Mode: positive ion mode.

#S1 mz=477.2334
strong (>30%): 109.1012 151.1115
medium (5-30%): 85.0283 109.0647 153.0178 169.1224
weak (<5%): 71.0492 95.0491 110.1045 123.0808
Candidate ion formulas, none certain: C22H37O11+, score 0.76. If C22H37O11+: assigned ions: 169.1224 C10H17O2+, 153.0178 C7H5O4+, 151.1115 C10H15O+, 109.1012 C8H13+, 109.0647 C7H9O+, 85.0283 C4H5O2+. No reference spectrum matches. Elutes at 7.7 min.

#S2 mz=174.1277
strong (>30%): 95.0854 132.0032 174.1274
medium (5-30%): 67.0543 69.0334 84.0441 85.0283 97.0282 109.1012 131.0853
Tentative composition C12H16N+. Elutes at 7.7 min.

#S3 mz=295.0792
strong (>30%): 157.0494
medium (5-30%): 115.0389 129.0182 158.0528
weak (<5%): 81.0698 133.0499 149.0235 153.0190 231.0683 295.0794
Tentative composition C14H15O7+. Elutes at 7.6 min.
Peak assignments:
- 81.0698 C6H9+
- 115.0389 C5H7O3+
- 129.0182 C5H5O4+
- 157.0494 C7H9O4+
- 295.0794 C14H15O7+ precursor

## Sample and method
Listed for the study as a whole: Aspergillaceae sp., Meruliaceae sp.
Acquired on: Q Exactive Plus
Study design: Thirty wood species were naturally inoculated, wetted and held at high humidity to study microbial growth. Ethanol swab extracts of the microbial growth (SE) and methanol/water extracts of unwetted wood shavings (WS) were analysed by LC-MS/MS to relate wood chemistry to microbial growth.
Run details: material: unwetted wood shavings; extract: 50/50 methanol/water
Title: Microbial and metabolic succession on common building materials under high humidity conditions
